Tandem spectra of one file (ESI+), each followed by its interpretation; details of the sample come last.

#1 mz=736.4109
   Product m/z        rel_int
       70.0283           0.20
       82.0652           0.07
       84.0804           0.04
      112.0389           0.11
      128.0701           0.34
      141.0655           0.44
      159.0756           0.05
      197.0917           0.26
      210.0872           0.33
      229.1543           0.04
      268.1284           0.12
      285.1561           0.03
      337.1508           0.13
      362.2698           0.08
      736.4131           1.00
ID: By mass alone: 112.0389 C5H6NO2+, 84.0804 C5H10N+, 82.0652 C5H8N+, 70.0283 C3H4NO+. Observed at 8.9 min.

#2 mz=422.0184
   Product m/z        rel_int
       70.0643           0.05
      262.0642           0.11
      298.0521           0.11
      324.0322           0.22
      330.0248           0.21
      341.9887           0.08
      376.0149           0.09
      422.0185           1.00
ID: Losses from the precursor: CH2O2 to 376.0149. By mass alone: 70.0643 C4H8N+. Often a marker: 70.0643 (proline immonium); isomers are possible. Candidate ion formulas, none certain: C17H13ClN3O6S+ (score 0.12, explains 100%). Observed at 8.3 min.

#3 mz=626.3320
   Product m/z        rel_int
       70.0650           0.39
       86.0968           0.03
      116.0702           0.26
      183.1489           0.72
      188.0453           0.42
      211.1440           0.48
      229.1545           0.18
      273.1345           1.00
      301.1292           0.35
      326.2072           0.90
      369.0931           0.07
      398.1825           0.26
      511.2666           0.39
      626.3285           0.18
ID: Ion C31H44N7O7+, likely [M+H]+ of C31H43N7O7; structure open. Estimated probability 0.74. Observed at 8.3 min.
Fragment ions: 626.3285 precursor; 398.1825 C20H24N5O4+; 229.1545 C11H21N2O3+; 211.1440 C11H19N2O2+; 188.0453 C9H6N3O2+; 183.1489 C10H19N2O+; 116.0702 C5H10NO2+; 70.0650 C4H8N+

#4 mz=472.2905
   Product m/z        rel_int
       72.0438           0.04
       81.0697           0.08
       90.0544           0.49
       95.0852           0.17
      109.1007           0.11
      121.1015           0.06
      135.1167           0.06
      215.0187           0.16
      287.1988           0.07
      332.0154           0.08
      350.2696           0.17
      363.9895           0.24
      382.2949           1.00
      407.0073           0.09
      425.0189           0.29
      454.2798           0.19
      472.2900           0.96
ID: Losses from the precursor: H2O to 454.2798. Candidate ion formulas, none certain: C24H42NO8+ (score 0.68, explains 71%). Top candidate: [M+H]+ of C24H41NO8. Under C24H42NO8+: fragments: 454.2798 C24H40NO7+, 382.2949 C22H40NO4+, 350.2696 C21H36NO3+, 215.0187 C8H7O7+, 135.1167 C10H15+, 121.1015 C9H13+, 109.1007 C8H13+, 95.0852 C7H11+, 90.0544 C3H8NO2+, 81.0697 C6H9+, 72.0438 C3H6NO+. Observed at 9.2 min.

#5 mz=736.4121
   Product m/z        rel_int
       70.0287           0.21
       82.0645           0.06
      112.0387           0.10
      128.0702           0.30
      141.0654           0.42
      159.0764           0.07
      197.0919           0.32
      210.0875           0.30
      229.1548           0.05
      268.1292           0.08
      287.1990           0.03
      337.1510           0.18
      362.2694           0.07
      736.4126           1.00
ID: By mass alone: 112.0387 C5H6NO2+, 70.0287 C3H4NO+. Observed at 8.9 min.

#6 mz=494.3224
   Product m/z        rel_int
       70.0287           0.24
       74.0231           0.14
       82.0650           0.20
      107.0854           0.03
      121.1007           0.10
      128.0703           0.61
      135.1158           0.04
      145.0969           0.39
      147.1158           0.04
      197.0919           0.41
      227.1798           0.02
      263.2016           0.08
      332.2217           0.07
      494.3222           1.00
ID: Ion formula probably C26H44N3O6+. Estimated probability 0.82. Observed at 8.8 min.
Fragment ions: 494.3222 precursor; 332.2217 C20H30NO3+; 263.2016 C17H27O2+; 197.0919 C9H13N2O3+; 147.1158 C11H15+; 145.0969 C6H13N2O2+; 135.1158 C10H15+; 128.0703 C6H10NO2+; 121.1007 C9H13+; 107.0854 C8H11+; 82.0650 C5H8N+; 74.0231 C2H4NO2+; 70.0287 C3H4NO+

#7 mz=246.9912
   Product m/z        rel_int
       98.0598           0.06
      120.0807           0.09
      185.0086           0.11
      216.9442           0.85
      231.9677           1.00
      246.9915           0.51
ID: Tentatively CSC1=CC(=O)C(SC)=C(SC)C1=O or a related isomer (C9H10O2S3, [M+H]+). Likely class: Organooxygen compounds. Estimated probability 0.64. Observed at 9.2 min.
Structure candidates for C9H10O2S3 [M+H]+, most likely first: CSC1=CC(=O)C(SC)=C(SC)C1=O: 0.43; not listed: 0.57
Fragment ions: 246.9915 precursor; 216.9442 C7H5O2S3+; 185.0086 C8H9OS2+

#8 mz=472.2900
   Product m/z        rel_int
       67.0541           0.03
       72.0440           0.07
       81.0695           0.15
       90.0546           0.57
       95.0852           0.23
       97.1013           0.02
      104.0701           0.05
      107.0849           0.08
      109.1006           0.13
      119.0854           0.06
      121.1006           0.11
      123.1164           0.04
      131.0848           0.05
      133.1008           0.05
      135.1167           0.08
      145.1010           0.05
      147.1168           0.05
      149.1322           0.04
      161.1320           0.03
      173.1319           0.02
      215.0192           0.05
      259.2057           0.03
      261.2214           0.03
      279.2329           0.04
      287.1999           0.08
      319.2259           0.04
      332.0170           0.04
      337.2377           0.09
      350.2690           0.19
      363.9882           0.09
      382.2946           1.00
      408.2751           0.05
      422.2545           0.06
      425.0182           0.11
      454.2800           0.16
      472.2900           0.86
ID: Losses from the precursor: H2O to 454.2800. Candidate ion formulas, none certain: C24H42NO8+ (score 0.75, explains 88%). Top candidate: [M+H]+ of C24H41NO8. Under C24H42NO8+: main product ions: 454.2800 C24H40NO7+, 422.2545 C23H36NO6+, 408.2751 C23H38NO5+, 382.2946 C22H40NO4+, 350.2690 C21H36NO3+, 337.2377 C20H33O4+, 279.2329 C18H31O2+, 215.0192 C8H7O7+, 147.1168 C11H15+, 145.1010 C11H13+, 135.1167 C10H15+, 133.1008 C10H13+, 131.0848 C10H11+, 121.1006 C9H13+, 119.0854 C9H11+, 109.1006 C8H13+, 107.0849 C8H11+, 104.0701 C4H10NO2+, 95.0852 C7H11+, 90.0546 C3H8NO2+, 81.0695 C6H9+, 72.0440 C3H6NO+. Observed at 9.2 min.

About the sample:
Species: Burkholderia cenocepacia
Mass spectrometer: impact II
Run details: extract: C18 solid-phase extraction; strain: C5424; medium: LB; dose: 30 uM; time: 24 h
Study: Burkholderia trimethoprim SCFM2vsLB
Tags: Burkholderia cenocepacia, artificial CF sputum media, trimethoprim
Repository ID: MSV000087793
